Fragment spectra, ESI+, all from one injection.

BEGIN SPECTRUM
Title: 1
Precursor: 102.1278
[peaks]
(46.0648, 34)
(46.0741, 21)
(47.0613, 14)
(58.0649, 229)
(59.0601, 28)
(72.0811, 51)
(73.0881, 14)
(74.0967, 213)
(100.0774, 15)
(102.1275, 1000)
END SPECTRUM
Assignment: Ion C6H16N+, likely [M+H]+ of C6H15N; structure open. Class: Organonitrogen compounds. (p = 0.89). RT = 2270 s.
Fragment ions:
  46.0648 C2H8N+ (loss of C4H8)
  58.0649 C3H8N+ (loss of C3H8)
  72.0811 C4H10N+ (loss of C2H6)
  74.0967 C4H12N+ (loss of C2H4)
  102.1275 C6H16N+ (precursor)
Ranked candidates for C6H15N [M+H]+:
  Triethylamine, CCN(CC)CC 54%
  other 46%

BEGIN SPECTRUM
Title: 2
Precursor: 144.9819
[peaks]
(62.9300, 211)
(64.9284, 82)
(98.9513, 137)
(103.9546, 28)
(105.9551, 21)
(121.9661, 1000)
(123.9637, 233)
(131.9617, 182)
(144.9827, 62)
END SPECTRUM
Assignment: Reads as inorganic or metal-containing ion. (p = 0.80). RT = 2273 s

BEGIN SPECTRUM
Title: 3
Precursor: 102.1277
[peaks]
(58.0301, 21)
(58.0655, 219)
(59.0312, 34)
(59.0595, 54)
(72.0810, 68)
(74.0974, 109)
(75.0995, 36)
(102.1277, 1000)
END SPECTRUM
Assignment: [M+H]+ of C6H15N; best candidate, uncertain: Triethylamine, CCN(CC)CC. Class: Organonitrogen compounds. A better scan would help confirm this. (p = 0.62). RT = 2277 s.
Fragment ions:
  58.0655 C3H8N+ (loss of C3H8)
  72.0810 C4H10N+ (loss of C2H6)
  74.0974 C4H12N+ (loss of C2H4)
  102.1277 C6H16N+ (precursor)
Ranked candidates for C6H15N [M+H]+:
  Triethylamine, CCN(CC)CC 62%
  other 38%

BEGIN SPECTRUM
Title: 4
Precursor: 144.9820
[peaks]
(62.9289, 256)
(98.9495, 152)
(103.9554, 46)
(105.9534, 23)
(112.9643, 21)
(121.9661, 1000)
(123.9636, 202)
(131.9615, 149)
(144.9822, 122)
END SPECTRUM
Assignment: Reads as inorganic or metal-containing ion. (p = 0.80). RT = 2274 s

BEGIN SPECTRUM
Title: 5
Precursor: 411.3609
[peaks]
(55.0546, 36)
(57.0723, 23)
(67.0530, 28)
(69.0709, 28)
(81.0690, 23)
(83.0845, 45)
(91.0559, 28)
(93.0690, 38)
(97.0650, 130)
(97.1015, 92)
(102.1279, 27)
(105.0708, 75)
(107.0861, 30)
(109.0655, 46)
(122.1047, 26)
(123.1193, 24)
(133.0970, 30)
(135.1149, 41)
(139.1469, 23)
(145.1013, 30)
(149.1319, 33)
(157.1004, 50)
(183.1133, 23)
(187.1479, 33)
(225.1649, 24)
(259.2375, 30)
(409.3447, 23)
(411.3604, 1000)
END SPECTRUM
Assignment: Composition C29H47O+; not identified further. RT = 2272 s

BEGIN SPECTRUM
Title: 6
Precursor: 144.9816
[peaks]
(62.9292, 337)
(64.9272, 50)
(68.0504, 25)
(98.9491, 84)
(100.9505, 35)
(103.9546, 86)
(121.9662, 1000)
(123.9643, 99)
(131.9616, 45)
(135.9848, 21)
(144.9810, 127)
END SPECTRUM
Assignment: Reads as inorganic or metal-containing ion. (p = 0.80). RT = 2277 s

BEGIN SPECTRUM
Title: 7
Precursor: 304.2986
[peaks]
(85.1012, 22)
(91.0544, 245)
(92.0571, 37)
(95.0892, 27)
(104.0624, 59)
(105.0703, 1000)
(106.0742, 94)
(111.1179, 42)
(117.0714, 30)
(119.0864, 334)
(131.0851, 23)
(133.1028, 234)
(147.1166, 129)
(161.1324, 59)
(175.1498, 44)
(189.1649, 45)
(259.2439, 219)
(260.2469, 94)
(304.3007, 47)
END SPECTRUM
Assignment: Ion formula probably C21H38N+. This spectrum alone may not be enough to confirm it. (p = 0.68). RT = 2278 s.
Fragment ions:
  91.0544 C7H7+
  105.0703 C8H9+
  119.0864 C9H11+
  147.1166 C11H15+
  161.1324 C12H17+
  304.3007 C21H38N+ (precursor)

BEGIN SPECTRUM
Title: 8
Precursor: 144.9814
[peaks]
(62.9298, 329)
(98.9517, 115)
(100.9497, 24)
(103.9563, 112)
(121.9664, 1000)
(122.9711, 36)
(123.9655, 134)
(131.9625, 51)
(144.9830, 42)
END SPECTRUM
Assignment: Reads as inorganic or metal-containing ion. (p = 0.80). RT = 2278 s

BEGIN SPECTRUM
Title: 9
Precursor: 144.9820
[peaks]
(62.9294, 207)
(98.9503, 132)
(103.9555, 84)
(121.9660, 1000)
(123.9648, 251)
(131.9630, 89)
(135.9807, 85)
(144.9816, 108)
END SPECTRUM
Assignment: Reads as inorganic or metal-containing ion. (p = 0.80). RT = 2270 s

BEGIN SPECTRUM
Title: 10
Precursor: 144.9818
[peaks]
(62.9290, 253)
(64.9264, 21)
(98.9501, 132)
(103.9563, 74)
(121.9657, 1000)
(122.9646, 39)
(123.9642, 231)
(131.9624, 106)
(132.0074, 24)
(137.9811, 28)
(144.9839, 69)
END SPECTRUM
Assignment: Reads as inorganic or metal-containing ion. (p = 0.80). RT = 2271 s

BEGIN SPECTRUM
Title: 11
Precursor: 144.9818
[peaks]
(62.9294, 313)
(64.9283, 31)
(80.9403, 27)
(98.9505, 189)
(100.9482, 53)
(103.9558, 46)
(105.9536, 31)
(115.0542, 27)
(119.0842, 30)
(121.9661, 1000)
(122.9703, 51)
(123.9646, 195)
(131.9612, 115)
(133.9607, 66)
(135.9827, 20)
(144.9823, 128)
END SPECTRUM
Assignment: Reads as inorganic or metal-containing ion. (p = 0.80). RT = 2272 s

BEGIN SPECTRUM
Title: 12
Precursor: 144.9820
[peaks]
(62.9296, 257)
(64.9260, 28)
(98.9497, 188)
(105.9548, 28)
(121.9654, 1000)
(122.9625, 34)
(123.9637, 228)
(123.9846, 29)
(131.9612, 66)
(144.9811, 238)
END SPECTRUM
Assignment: Reads as inorganic or metal-containing ion. (p = 0.80). RT = 2276 s

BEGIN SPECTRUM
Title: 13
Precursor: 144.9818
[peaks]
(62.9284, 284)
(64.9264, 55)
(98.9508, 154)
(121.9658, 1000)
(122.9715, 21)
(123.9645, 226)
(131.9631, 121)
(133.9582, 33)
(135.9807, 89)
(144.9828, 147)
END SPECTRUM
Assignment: Reads as inorganic or metal-containing ion. (p = 0.80). RT = 2275 s

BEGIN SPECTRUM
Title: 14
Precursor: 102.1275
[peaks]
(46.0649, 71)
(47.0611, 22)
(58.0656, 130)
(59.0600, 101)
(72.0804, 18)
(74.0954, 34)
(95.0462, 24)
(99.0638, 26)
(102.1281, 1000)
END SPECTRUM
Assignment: [M+H]+ of C6H15N, probably Triethylamine, CCN(CC)CC. Class: Organonitrogen compounds. A better scan would help confirm this. (p = 0.76). RT = 2274 s.
Fragment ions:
  46.0649 C2H8N+ (loss of C4H8)
  58.0656 C3H8N+ (loss of C3H8)
  72.0804 C4H10N+ (loss of C2H6)
  102.1281 C6H16N+ (precursor)
Ranked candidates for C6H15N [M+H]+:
  Triethylamine, CCN(CC)CC 76%
  other 24%

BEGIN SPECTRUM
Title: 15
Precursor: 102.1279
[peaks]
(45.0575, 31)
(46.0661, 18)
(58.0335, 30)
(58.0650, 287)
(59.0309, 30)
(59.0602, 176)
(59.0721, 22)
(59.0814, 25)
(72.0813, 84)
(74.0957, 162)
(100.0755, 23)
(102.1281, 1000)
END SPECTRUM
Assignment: Ion C6H16N+, likely [M+H]+ of C6H15N; structure open. Class: Organonitrogen compounds. (p = 0.88). RT = 2273 s.
Fragment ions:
  46.0661 C2H8N+ (loss of C4H8)
  58.0650 C3H8N+ (loss of C3H8)
  72.0813 C4H10N+ (loss of C2H6)
  74.0957 C4H12N+ (loss of C2H4)
  102.1281 C6H16N+ (precursor)
Ranked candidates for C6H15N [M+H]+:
  Triethylamine, CCN(CC)CC 54%
  other 46%

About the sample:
Source: Stereospermum acuminatissimum
Study design: Dereplication of iridoid-type compounds in an extract of Stereospermum acuminatissimum using GNPS molecular networking.
Title: extraction of irridoids from stereospermum genus.
